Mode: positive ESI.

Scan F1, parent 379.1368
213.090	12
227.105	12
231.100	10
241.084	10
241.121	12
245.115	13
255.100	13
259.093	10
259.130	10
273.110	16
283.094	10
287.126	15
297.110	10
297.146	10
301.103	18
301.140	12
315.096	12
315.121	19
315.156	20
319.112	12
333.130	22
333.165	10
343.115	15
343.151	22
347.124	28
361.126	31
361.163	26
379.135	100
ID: Best ion formula, uncertain: C19H23O8+. RT 4.3 min.
Assigned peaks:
213.090 = C14H13O2+
227.105 = C15H15O2+
231.100 = C14H15O3+
241.084 = C15H13O3+
241.121 = C16H17O2+
245.115 = C15H17O3+
255.100 = C16H15O3+
259.130 = C16H19O3+
273.110 = C16H17O4+
283.094 = C17H15O4+ (loss of C2H8O4)
287.126 = C17H19O4+ (loss of C2H4O4)
297.110 = C18H17O4+ (loss of CH6O4)
315.121 = C18H19O5+ (loss of CH2O2 + H2O)
333.130 = C18H21O6+ (loss of CH2O2)
343.115 = C19H19O6+ (loss of 2 H2O)
361.126 = C19H21O7+ (loss of H2O)
379.135 = precursor

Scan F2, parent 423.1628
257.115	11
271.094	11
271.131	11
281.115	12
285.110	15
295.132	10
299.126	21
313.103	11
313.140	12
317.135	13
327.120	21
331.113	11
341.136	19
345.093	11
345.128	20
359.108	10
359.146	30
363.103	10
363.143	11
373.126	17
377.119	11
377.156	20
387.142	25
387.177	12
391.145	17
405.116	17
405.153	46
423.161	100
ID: Ion C21H27O9+, likely [M+H]+ of C21H26O9; structure open. RT 4.3 min.
Assigned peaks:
257.115 = C16H17O3+
271.094 = C16H15O4+
271.131 = C17H19O3+
281.115 = C18H17O3+
285.110 = C17H17O4+
295.132 = C19H19O3+
299.126 = C18H19O4+
313.140 = C19H21O4+
327.120 = C19H19O5+ (loss of C2H8O4)
341.136 = C20H21O5+ (loss of CH6O4)
359.146 = C20H23O6+ (loss of CH2O2 + H2O)
373.126 = C20H21O7+ (loss of CH6O2)
377.156 = C20H25O7+ (loss of CH2O2)
387.142 = C21H23O7+ (loss of 2 H2O)
423.161 = precursor

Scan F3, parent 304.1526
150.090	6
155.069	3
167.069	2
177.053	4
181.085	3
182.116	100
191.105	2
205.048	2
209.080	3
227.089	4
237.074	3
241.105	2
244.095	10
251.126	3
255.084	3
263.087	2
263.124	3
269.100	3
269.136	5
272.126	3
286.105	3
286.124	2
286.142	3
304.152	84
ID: Tentatively Cocaine, COC(=O)C1C(OC(=O)c2ccccc2)CC2CCC1N2C (C17H21NO4, [M+H]+). Likely class: Benzene and substituted derivatives. A better scan would help confirm this. RT 4.3 min.
Assigned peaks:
150.090 = C9H12NO+
182.116 = C10H16NO2+
244.095 = C14H14NO3+ (loss of C3H8O)
304.152 = precursor
Chance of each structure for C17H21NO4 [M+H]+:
66% Cocaine, COC(=O)C1C(OC(=O)c2ccccc2)CC2CCC1N2C
34% not listed

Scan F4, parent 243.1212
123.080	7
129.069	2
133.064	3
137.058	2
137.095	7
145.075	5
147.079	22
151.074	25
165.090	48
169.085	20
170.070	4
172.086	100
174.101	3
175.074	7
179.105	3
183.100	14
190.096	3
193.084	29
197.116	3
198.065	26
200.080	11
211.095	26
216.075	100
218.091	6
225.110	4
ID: The ion is C12H19O5+. RT 4.4 min.

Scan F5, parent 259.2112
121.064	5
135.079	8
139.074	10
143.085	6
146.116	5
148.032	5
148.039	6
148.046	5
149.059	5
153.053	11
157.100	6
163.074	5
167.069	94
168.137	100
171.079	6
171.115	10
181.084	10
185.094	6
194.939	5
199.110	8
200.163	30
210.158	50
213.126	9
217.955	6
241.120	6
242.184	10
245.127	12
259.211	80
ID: Best ion formula, uncertain: C12H27N4O2+. RT 4.4 min.
Assigned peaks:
121.064 = C8H9O+
135.079 = C9H11O+
139.074 = C8H11O2+
146.116 = C7H16NO2+
168.137 = C10H18NO+ (loss of C2H9N3O)
200.163 = C11H22NO2+ (loss of CH5N3)
210.158 = C11H20N3O+ (loss of CH7NO)
242.184 = C12H24N3O2+ (loss of NH3)
259.211 = precursor

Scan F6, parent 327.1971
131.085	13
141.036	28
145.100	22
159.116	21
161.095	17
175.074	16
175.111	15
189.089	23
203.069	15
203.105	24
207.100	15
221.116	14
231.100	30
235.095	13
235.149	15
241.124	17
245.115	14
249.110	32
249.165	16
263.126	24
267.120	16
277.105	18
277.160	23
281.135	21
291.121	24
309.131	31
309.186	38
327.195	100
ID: Best ion formula, uncertain: C18H31O3S+. A better scan would help confirm this. RT 4.4 min.
Assigned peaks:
131.085 = C10H11+
141.036 = C7H9OS+
145.100 = C11H13+
159.116 = C12H15+
161.095 = C11H13O+
175.074 = C11H11O2+
175.111 = C12H15O+
207.100 = C12H15O3+
221.116 = C13H17O3+
235.149 = C15H23S+ (loss of C3H8O3)
241.124 = C13H21O2S+ (loss of C5H10O)
249.165 = C16H25S+ (loss of C2H6O3)
277.160 = C17H25OS+ (loss of CH6O2)
309.186 = C18H29O2S+ (loss of H2O)
327.195 = precursor

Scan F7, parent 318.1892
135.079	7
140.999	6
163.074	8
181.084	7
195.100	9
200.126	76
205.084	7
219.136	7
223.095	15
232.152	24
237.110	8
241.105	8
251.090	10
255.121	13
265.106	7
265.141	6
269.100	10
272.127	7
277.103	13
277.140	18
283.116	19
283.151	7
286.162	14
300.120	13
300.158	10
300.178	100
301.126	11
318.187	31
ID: Best ion formula, uncertain: C16H24N5O2+. This spectrum alone may not be enough to confirm it. RT 4.5 min.

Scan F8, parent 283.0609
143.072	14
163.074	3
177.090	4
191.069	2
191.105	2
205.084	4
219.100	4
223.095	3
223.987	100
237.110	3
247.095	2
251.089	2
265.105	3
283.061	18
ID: Precursor loses C3H9N to 223.987. Tentative formulas, best first: C16H12ClN2O+ 0.08. RT 4.5 min.

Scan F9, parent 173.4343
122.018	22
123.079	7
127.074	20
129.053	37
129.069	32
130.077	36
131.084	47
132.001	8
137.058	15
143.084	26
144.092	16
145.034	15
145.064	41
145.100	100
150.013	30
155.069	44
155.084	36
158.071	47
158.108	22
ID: No annotation. RT 4.6 min.

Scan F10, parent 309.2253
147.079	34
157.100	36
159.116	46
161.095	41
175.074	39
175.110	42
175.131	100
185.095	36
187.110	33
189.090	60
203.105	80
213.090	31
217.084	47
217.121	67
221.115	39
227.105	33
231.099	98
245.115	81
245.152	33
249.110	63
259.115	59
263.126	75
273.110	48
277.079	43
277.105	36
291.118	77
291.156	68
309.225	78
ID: The ion is C15H33O6+. A better scan would help confirm this. Some main peaks are unassigned, so the spectrum may be mixed. RT 4.7 min.

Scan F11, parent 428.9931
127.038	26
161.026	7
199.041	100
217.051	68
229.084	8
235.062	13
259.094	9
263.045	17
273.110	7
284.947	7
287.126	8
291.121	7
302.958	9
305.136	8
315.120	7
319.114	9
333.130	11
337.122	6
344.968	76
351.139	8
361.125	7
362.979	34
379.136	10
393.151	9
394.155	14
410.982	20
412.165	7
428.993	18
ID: Precursor loses H2O to 410.982. Small ions: 127.038 C6H7O3+. RT 4.7 min.

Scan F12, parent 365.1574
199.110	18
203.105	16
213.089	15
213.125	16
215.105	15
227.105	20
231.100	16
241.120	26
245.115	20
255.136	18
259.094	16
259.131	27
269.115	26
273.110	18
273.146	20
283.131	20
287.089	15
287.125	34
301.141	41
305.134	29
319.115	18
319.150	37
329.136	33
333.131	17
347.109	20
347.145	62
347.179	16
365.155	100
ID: Ion C19H25O7+, likely [M+H]+ of C19H24O7; structure open. RT 4.7 min.
Assigned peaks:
199.110 = C14H15O+
203.105 = C13H15O2+
213.089 = C14H13O2+
213.125 = C15H17O+
215.105 = C14H15O2+
227.105 = C15H15O2+
231.100 = C14H15O3+
241.120 = C16H17O2+
245.115 = C15H17O3+
255.136 = C17H19O2+
259.094 = C15H15O4+
259.131 = C16H19O3+
269.115 = C17H17O3+ (loss of C2H8O4)
273.110 = C16H17O4+ (loss of C3H8O3)
273.146 = C17H21O3+ (loss of C2H4O4)
283.131 = C18H19O3+ (loss of CH6O4)
287.089 = C16H15O5+ (loss of C3H10O2)
287.125 = C17H19O4+ (loss of C2H6O3)
301.141 = C18H21O4+ (loss of CH2O2 + H2O)
319.115 = C17H19O6+ (loss of C2H6O)
329.136 = C19H21O5+ (loss of 2 H2O)
333.131 = C18H21O6+ (loss of CH4O)
365.155 = precursor

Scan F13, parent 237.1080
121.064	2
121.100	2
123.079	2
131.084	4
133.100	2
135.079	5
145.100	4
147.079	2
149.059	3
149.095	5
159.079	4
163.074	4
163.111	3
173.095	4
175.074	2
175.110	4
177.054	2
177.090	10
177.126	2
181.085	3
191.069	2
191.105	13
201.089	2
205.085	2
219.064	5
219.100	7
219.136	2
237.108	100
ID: Ion C11H18NaO4+, likely [M+Na]+ of C11H18O4; structure open. Another ion of the same compound would help confirm this. RT 4.7 min.
Assigned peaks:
121.064 = C8H9O+
121.100 = C9H13+
123.079 = C8H11O+
131.084 = C10H11+
133.100 = C10H13+
135.079 = C9H11O+
145.100 = C11H13+ (loss of H5NaO4)
147.079 = C10H11O+ (loss of CH7NaO3)
149.059 = C9H9O2+ (loss of C2H9NaO2)
149.095 = C10H13O+ (loss of CH5NaO3)
159.079 = C11H11O+ (loss of H7NaO3)
163.074 = C10H11O2+ (loss of CH7NaO2)
163.111 = C11H15O+ (loss of H3NaO3)
177.090 = C11H13O2+ (loss of H5NaO2)
181.085 = C10H13O3+ (loss of CH5NaO)
237.108 = precursor

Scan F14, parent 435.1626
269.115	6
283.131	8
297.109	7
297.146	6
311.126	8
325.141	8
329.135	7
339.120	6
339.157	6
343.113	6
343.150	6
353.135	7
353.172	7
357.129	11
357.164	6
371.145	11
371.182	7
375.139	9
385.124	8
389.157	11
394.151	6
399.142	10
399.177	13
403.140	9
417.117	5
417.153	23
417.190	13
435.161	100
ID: The ion is C22H27O9+. RT 4.8 min.

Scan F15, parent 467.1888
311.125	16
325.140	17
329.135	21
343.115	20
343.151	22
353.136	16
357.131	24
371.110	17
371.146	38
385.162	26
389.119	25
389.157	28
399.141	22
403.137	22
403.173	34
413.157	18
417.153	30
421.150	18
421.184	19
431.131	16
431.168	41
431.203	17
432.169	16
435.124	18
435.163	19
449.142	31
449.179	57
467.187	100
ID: Ion C23H31O10+, likely [M+H]+ of C23H30O10; structure open. RT 4.8 min.
Assigned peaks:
325.140 = C20H21O4+
329.135 = C19H21O5+
343.151 = C20H23O5+
353.136 = C21H21O5+
357.131 = C20H21O6+
371.110 = C20H19O7+ (loss of C3H12O3)
371.146 = C21H23O6+ (loss of C2H8O4)
385.162 = C22H25O6+ (loss of CH6O4)
389.119 = C20H21O8+ (loss of C3H10O2)
389.157 = C21H25O7+ (loss of C2H6O3)
399.141 = C22H23O7+ (loss of CH8O3)
403.173 = C22H27O7+ (loss of CH2O2 + H2O)
413.157 = C23H25O7+ (loss of 3 H2O)
421.184 = C22H29O8+ (loss of CH2O2)
431.168 = C23H27O8+ (loss of 2 H2O)
467.187 = precursor

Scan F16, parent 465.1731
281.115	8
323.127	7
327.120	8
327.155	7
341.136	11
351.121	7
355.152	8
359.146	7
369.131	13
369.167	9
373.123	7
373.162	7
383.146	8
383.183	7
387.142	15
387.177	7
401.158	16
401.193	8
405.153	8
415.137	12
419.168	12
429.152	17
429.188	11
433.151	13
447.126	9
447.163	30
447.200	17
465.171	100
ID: Ion C23H29O10+, likely [M+H]+ of C23H28O10; structure open. RT 4.8 min.
Assigned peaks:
281.115 = C18H17O3+
327.120 = C19H19O5+
341.136 = C20H21O5+
351.121 = C21H19O5+
355.152 = C21H23O5+
359.146 = C20H23O6+
369.131 = C21H21O6+ (loss of C2H8O4)
369.167 = C22H25O5+ (loss of CH4O5)
373.162 = C21H25O6+ (loss of C2H4O4)
383.146 = C22H23O6+ (loss of CH6O4)
387.142 = C21H23O7+ (loss of C2H6O3)
387.177 = C22H27O6+ (loss of CH2O4)
419.168 = C22H27O8+ (loss of CH2O2)
429.152 = C23H25O8+ (loss of 2 H2O)
465.171 = precursor

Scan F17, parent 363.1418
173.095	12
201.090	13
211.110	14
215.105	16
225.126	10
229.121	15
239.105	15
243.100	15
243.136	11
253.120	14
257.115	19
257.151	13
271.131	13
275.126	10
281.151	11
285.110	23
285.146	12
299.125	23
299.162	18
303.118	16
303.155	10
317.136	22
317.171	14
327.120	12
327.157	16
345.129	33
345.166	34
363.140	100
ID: Ion C19H23O7+, likely [M+H]+ of C19H22O7; structure open. RT 4.8 min.
Assigned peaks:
173.095 = C12H13O+
201.090 = C13H13O2+
211.110 = C15H15O+
215.105 = C14H15O2+
225.126 = C16H17O+
229.121 = C15H17O2+
239.105 = C16H15O2+
243.100 = C15H15O3+
243.136 = C16H19O2+
253.120 = C17H17O2+
257.115 = C16H17O3+
257.151 = C17H21O2+
271.131 = C17H19O3+ (loss of C2H4O4)
275.126 = C16H19O4+ (loss of C3H4O3)
285.110 = C17H17O4+ (loss of C2H6O3)
285.146 = C18H21O3+ (loss of CH2O4)
299.125 = C18H19O4+ (loss of CH2O2 + H2O)
317.136 = C18H21O5+ (loss of CH2O2)
327.120 = C19H19O5+ (loss of 2 H2O)
363.140 = precursor

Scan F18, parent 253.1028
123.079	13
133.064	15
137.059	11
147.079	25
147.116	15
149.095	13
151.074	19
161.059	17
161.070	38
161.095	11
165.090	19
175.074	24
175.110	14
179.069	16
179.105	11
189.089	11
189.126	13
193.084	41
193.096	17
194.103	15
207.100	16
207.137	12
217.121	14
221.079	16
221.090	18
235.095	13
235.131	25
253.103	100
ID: Best ion formula, uncertain: C11H18NaO5+. This spectrum alone may not be enough to confirm it. RT 4.8 min.

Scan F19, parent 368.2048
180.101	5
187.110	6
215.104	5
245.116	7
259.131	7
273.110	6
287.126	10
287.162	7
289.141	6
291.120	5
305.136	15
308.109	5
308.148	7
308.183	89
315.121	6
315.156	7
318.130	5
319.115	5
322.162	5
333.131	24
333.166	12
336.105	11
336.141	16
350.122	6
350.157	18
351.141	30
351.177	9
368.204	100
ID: Ion C19H30NO6+, likely [M+H]+ of C19H29NO6; structure open. RT 4.9 min.
Assigned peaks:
180.101 = C10H14NO2+
187.110 = C13H15O+
259.131 = C16H19O3+
273.110 = C16H17O4+ (loss of C3H13NO2)
287.126 = C17H19O4+ (loss of C2H11NO2)
287.162 = C18H23O3+ (loss of CH7NO3)
289.141 = C17H21O4+ (loss of C2H9NO2)
291.120 = C16H19O5+ (loss of C3H11NO)
305.136 = C17H21O5+ (loss of C2H9NO)
308.183 = C17H26NO4+ (loss of C2H4O2)
315.156 = C19H23O4+ (loss of 2 H2O + NH3)
322.162 = C17H24NO5+ (loss of C2H6O)
333.166 = C19H25O5+ (loss of H2O + NH3)
351.177 = C19H27O6+ (loss of NH3)
368.204 = precursor

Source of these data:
Listed for the study as a whole: Synechococcus, environmental samples
Mass spectrometer: Orbitrap Fusion
Preparation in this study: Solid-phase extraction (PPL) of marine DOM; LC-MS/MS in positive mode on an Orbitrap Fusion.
Material: marine DOM (PPL extract)
Method: positive mode MS2, Orbitrap Fusion
Project: DOM Interlab-LCMS 2021 - lab20
Tags: DOM, Inter-Lab study
